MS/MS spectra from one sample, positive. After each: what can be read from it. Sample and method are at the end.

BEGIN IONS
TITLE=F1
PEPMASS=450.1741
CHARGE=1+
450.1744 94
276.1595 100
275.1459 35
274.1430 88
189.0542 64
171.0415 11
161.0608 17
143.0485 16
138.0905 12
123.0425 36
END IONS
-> Best ion formula, uncertain: C22H28NO9+. This scan alone may not settle the call. Observed at 8.8 min. Collision energy 20.

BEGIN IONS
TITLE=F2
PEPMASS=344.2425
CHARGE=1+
344.2400 100 C18H34NO5+ precursor
141.1268 22 C9H17O+
123.1169 25 C9H15+
121.0642 14 C8H9O+
110.0481 13
81.0698 45 C6H9+
67.0557 25
60.0804 46 C3H10N+
55.0541 56 C4H7+
53.0378 14 C4H5+
END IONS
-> Best ion formula, uncertain: C18H34NO5+. This scan alone may not settle the call. Observed at 8.7 min. Collision energy 20.

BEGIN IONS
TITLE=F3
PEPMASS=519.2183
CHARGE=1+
519.2187 89 C25H36NaO10+ precursor
349.2361 8 C21H33O4+
344.1854 16
343.2118 11
343.1862 100 C19H28NaO4+
315.1930 11
199.0194 17
189.0554 7
151.0751 7 C9H11O2+
125.0923 8 C6H14NaO+
END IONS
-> Best ion formula, uncertain: C25H36NaO10+. Observed at 8.8 min. Collision energy 20.

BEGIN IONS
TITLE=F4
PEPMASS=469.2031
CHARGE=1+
469.2021 17 C21H34NaO10+ precursor
294.1760 13
293.1714 100 C15H26NaO4+
292.1640 7
275.1614 6 C15H24NaO3+
185.1326 5 C14H17+
138.0636 5
130.0932 5
73.0262 6
45.0342 6 C2H5O+
END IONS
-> Best ion formula, uncertain: C21H34NaO10+. Observed at 8.8 min. Collision energy 20.

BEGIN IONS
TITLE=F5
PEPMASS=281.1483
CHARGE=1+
263.1047 15
239.1383 23 C12H19N2O3+
211.1429 12 C11H19N2O2+
197.1284 16 C10H17N2O2+
176.1057 23 C11H14NO+
175.1211 10
148.1107 24 C10H14N+
134.0955 100 C9H12N+
133.0634 24 C9H9O+
43.0179 33 C2H3O+
END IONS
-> The ion is C14H21N2O4+. This scan alone may not settle the call. Observed at 8.7 min. Collision energy 20.
Ranked candidates for C14H20N2O4 [M+H]+: 0.12 CC(=O)NC(CCCCn1c(C)ccc1C=O)C(=O)O (in silico) | 0.08 CC(=O)NC1C=CC(CCC(NC(C)=O)C(=O)O)C=C1 | 0.04 CC(=O)NC(CCCCn1cccc1C(C)=O)C(=O)O (in silico) | 0.76 other

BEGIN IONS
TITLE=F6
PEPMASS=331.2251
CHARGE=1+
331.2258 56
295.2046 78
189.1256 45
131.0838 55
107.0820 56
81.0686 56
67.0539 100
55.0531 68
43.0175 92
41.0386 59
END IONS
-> Losses from the precursor: 2 H2O to 295.2046. Fragments with one fitting formula: 67.0539 C5H7+, 43.0175 C2H3O+, 41.0386 C3H5+. Observed at 8.7 min. Collision energy 20.

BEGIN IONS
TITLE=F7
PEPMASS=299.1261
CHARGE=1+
263.1085 21
245.0953 14 C18H13O+
145.0645 20 C10H9O+
139.1091 14
134.0672 13
133.0636 100 C9H9O+
127.0537 19 C10H7+
107.0483 88 C7H7O+
85.0277 34 C4H5O2+
77.0391 14 C6H5+
END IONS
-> Likely Enterolactone, O=C1OCC(Cc2cccc(O)c2)C1Cc1cccc(O)c1 or a close isomer (C18H18O4, [M+H]+). Observed at 8.7 min. Collision energy 20.
Ranked candidates for C18H18O4 [M+H]+: 0.24 Enterolactone, O=C1OCC(Cc2cccc(O)c2)C1Cc1cccc(O)c1 | 0.04 4,5-bis[(3-hydroxyphenyl)methyl]oxolan-3-one, O=C1COC(Cc2cccc(O)c2)C1Cc1cccc(O)c1 | 0.72 other

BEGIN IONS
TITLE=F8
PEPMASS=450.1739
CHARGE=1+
450.1747 45 C22H28NO9+ precursor
277.1607 10
276.1583 100 C16H22NO3+
275.1460 9
274.1427 56 C16H20NO3+
189.0535 25 C11H9O3+
171.0442 9 C11H7O2+
138.0912 16 C8H12NO+
123.0434 30 C7H7O2+
112.0759 5 C6H10NO+
END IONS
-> Best ion formula, uncertain: C22H28NO9+. This scan alone may not settle the call. Observed at 8.8 min. Collision energy 20.

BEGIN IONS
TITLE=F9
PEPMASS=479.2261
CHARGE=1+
305.2106 88 C19H29O3+
304.1958 27
303.1949 51 C19H27O3+
287.1975 27
285.1847 45 C19H25O2+
269.1894 48 C19H25O+
257.1892 100 C18H25O+
180.1017 44
159.1169 76 C12H15+
157.0997 26 C12H13+
END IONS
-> Best ion formula, uncertain: C25H35O9+. Observed at 8.8 min. Collision energy 20.
Ranked candidates for C25H34O9 [M+H]+: 0.20 4-Hadg, CC12CCC3C(CCC4=C(OC5OC(C(=O)O)C(O)C(O)C5O)C(=O)CCC43C)C1CCC2=O | 0.80 other

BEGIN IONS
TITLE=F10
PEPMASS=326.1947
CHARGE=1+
326.1956 44 C17H28NO5+ precursor
268.1248 7
267.1212 57 C14H19O5+
184.1031 5
183.1004 100 C10H15O3+
166.0934 5
165.0900 58 C10H13O2+
144.1031 4
85.0279 33 C4H5O2+
60.0805 25 C3H10N+
END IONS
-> Likely formula C17H27NO5 ([M+H]+, ion C17H28NO5+). Observed at 8.7 min. Collision energy 20.

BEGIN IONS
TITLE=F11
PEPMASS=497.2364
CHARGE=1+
321.2039 18 C19H29O4+
321.1091 34
304.1972 27
303.1940 100 C19H27O3+
285.1838 46 C19H25O2+
257.1888 82 C18H25O+
239.1790 28 C18H23+
227.1422 17 C16H19O+
199.1476 25 C15H19+
117.0691 18 C9H9+
END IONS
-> Likely formula C25H36O10 ([M+H]+, ion C25H37O10+). Observed at 8.8 min. Collision energy 20.

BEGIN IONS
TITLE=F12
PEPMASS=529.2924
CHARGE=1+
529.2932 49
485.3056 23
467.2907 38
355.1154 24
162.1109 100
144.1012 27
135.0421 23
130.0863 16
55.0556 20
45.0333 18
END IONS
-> Fragments with one fitting formula: 144.1012 C7H14NO2+, 130.0863 C6H12NO2+, 45.0333 C2H5O+. Observed at 8.7 min. Collision energy 20.

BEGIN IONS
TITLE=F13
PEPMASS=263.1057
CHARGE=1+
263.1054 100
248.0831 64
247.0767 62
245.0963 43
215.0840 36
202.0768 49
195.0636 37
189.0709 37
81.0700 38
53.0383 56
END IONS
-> Best ion formula, uncertain: C18H15O2+. Observed at 8.8 min. Collision energy 20.

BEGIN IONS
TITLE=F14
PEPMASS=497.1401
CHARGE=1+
497.1387 13 C24H26NaO10+ precursor
322.1133 21
321.1087 100 C18H18NaO4+
304.1973 10
303.1942 30
286.1865 11
285.1860 10
257.1886 23
239.1782 22 C18H23+
157.0998 11 C12H13+
END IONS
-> Best ion formula, uncertain: C24H26NaO10+. This scan alone may not settle the call. Observed at 8.8 min. Collision energy 20.

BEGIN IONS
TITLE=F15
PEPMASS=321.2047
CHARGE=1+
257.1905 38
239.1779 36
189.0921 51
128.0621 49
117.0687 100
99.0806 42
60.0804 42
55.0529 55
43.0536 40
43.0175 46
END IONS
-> Best ion formula, uncertain: C19H29O4+. Observed at 8.8 min. Collision energy 20.

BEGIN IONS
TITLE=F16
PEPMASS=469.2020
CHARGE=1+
469.2028 26 C21H34NaO10+ precursor
295.1865 5 C15H28NaO4+
295.1661 7
294.1738 12
293.1909 6
293.1706 100 C15H26NaO4+
290.1744 5
133.0637 5 C9H9O+
71.0873 4
45.0330 6 C2H5O+
END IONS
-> Best ion formula, uncertain: C21H34NaO10+. Observed at 8.7 min. Collision energy 20.

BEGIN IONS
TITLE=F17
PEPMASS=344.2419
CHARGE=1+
344.2422 100 C18H34NO5+ precursor
285.1684 18 C15H25O5+
141.1273 51 C9H17O+
123.1158 27 C9H15+
81.0697 17 C6H9+
79.0540 10 C6H7+
67.0536 46 C5H7+
60.0804 37 C3H10N+
55.0544 25 C4H7+
43.0175 10 C2H3O+
END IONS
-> Best ion formula, uncertain: C18H34NO5+. Observed at 8.8 min. Collision energy 20.

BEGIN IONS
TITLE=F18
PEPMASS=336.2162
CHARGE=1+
336.2150 79 C19H30NO4+ precursor
277.1404 30
157.0479 17
147.1158 100 C11H15+
105.0682 29
86.0313 22
85.0283 78 C4H5O2+
60.0820 30
55.0169 17 C3H3O+
53.0391 16 C4H5+
END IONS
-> Best ion formula, uncertain: C19H30NO4+. This scan alone may not settle the call. Observed at 8.8 min. Collision energy 20.

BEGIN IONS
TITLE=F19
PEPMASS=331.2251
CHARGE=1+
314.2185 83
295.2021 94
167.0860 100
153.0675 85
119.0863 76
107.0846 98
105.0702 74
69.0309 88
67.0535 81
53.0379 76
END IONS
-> The ion is C21H31O3+. Observed at 8.8 min. Collision energy 20.

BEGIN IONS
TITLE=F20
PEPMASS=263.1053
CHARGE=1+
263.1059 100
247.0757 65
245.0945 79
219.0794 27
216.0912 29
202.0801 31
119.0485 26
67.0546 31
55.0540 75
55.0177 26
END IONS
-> Best ion formula, uncertain: C18H15O2+. Observed at 8.8 min. Collision energy 20.

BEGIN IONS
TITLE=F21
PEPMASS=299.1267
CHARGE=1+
263.1057 17 C18H15O2+
248.0820 6
245.0949 8 C18H13O+
235.1124 6
145.0638 20 C10H9O+
133.0643 100 C9H9O+
115.0539 7 C9H7+
107.0481 72 C7H7O+
105.0691 7 C8H9+
85.0282 7 C4H5O2+
END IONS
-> [M+H]+ of C18H18O4, probably Enterolactone, O=C1OCC(Cc2cccc(O)c2)C1Cc1cccc(O)c1. Likely class: Furanoid lignans. Observed at 8.8 min. Collision energy 20.
Ranked candidates for C18H18O4 [M+H]+: 0.87 Enterolactone, O=C1OCC(Cc2cccc(O)c2)C1Cc1cccc(O)c1 | 0.13 other

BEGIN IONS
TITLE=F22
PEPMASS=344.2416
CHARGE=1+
344.2415 100 C18H34NO5+ precursor
141.1269 63 C9H17O+
123.1154 42 C9H15+
81.0697 25 C6H9+
67.0540 50 C5H7+
60.0803 55 C3H10N+
56.0582 16
55.0539 35 C4H7+
43.0175 15 C2H3O+
41.0384 16 C3H5+
END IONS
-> Best ion formula, uncertain: C18H34NO5+. Observed at 8.8 min. Collision energy 20.

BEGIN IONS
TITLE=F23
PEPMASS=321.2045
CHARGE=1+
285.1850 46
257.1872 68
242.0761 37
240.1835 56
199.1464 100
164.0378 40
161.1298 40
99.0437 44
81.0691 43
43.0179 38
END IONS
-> Best ion formula, uncertain: C19H29O4+. Some main peaks are unassigned, so the spectrum may be mixed. Observed at 8.8 min. Collision energy 20.

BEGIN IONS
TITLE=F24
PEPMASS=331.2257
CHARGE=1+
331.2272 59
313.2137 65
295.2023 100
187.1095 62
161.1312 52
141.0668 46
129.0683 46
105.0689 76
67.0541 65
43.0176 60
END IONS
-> The ion is C21H31O3+. Observed at 8.8 min. Collision energy 20.

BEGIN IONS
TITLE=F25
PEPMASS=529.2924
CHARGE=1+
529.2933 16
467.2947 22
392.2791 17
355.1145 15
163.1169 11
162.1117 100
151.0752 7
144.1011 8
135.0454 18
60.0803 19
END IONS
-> Fragments with one fitting formula: 162.1117 C7H16NO3+, 151.0752 C9H11O2+, 144.1011 C7H14NO2+, 60.0803 C3H10N+. Observed at 8.7 min. Collision energy 20.

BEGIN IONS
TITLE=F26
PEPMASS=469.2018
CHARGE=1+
469.2036 23 C21H34NaO10+ precursor
320.1277 5
295.2066 4
294.1753 15
293.1712 100 C15H26NaO4+
291.1754 8
147.0781 4 C8H12NaO+
119.0830 7
45.0334 13 C2H5O+
43.0536 4
END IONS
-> Best ion formula, uncertain: C21H34NaO10+. Observed at 8.7 min. Collision energy 20.

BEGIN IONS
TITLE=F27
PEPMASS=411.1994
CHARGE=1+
235.1682 31 C15H23O2+
235.1328 86 C14H19O3+
193.1198 32
121.0630 32
105.0690 30 C8H9+
81.0686 25 C6H9+
71.0493 52 C4H7O+
57.0698 38 C4H9+
55.0539 24 C4H7+
43.0544 100 C3H7+
END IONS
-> Best ion formula, uncertain: C21H31O8+. Observed at 8.7 min. Collision energy 20.

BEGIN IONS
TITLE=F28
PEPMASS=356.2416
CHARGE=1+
356.2423 100 C19H34NO5+ precursor
337.1086 16
187.0734 23
151.0374 28 C8H7O3+
135.1166 50 C10H15+
71.0485 27 C4H7O+
69.0696 18 C5H9+
67.0542 15 C5H7+
60.0812 22 C3H10N+
41.0382 26 C3H5+
END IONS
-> Best ion formula, uncertain: C19H34NO5+. Observed at 8.8 min. Collision energy 20.

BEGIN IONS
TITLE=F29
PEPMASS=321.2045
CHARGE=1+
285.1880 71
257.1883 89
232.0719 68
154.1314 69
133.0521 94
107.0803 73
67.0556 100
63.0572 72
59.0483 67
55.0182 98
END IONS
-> Best ion formula, uncertain: C19H29O4+. Observed at 8.8 min. Collision energy 20.

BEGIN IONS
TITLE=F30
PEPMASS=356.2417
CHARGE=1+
356.2420 100 C19H34NO5+ precursor
135.1163 26 C10H15+
93.0688 11 C7H9+
69.0697 19 C5H9+
67.0542 15 C5H7+
60.0805 45 C3H10N+
55.0534 27 C4H7+
53.0384 14 C4H5+
43.0543 15 C3H7+
41.0381 23 C3H5+
END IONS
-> Best ion formula, uncertain: C19H34NO5+. Observed at 8.8 min. Collision energy 20.

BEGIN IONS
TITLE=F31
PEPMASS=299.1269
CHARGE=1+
263.1050 45 C18H15O2+
245.0948 27 C18H13O+
241.1439 32
157.1223 21
145.0642 21 C10H9O+
133.0646 70 C9H9O+
107.0490 100 C7H7O+
85.0279 81 C4H5O2+
69.0691 22 C5H9+
53.0382 67 C4H5+
END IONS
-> [M+H]+ of C18H18O4, probably Enterolactone, O=C1OCC(Cc2cccc(O)c2)C1Cc1cccc(O)c1. Observed at 8.7 min. Collision energy 20.
Ranked candidates for C18H18O4 [M+H]+: 0.77 Enterolactone, O=C1OCC(Cc2cccc(O)c2)C1Cc1cccc(O)c1 | 0.09 4,5-bis[(3-hydroxyphenyl)methyl]oxolan-3-one, O=C1COC(Cc2cccc(O)c2)C1Cc1cccc(O)c1 | 0.14 other

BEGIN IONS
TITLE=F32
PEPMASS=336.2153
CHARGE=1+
336.2150 100 C19H30NO4+ precursor
277.1406 21
147.1174 29
105.0702 21 C8H9+
91.0549 19
85.0285 86 C4H5O2+
67.0538 15 C5H7+
60.0809 67 C3H10N+
57.0342 17 C3H5O+
55.0545 28 C4H7+
END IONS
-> Best ion formula, uncertain: C19H30NO4+. Observed at 8.8 min. Collision energy 20.

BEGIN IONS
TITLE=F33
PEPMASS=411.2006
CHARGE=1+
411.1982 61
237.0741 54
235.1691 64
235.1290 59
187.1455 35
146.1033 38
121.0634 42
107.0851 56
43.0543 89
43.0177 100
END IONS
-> Losses from the precursor: C6H8O6 to 235.1691. Fragments with one fitting formula: 107.0851 C8H11+, 43.0543 C3H7+, 43.0177 C2H3O+. Observed at 8.7 min. Collision energy 20.

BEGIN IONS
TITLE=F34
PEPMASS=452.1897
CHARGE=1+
278.1733 19 C16H24NO3+
277.1628 13
276.1584 100 C16H22NO3+
275.1462 5
149.0592 4
138.0910 11 C8H12NO+
124.0471 3
123.0434 19 C7H7O2+
86.0964 4 C5H12N+
69.0697 4 C5H9+
END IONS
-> Likely formula C22H29NO9 ([M+H]+, ion C22H30NO9+). Likely class: Organooxygen compounds. Observed at 8.8 min. Collision energy 20.

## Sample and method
Sample origin: Homo sapiens
MS platform: Bruker TIMS tof MS
Study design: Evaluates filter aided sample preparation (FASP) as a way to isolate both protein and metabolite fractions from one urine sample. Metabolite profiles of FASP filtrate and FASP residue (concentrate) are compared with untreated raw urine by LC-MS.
Material: urine
Extract: FASP residue (concentrate)
Run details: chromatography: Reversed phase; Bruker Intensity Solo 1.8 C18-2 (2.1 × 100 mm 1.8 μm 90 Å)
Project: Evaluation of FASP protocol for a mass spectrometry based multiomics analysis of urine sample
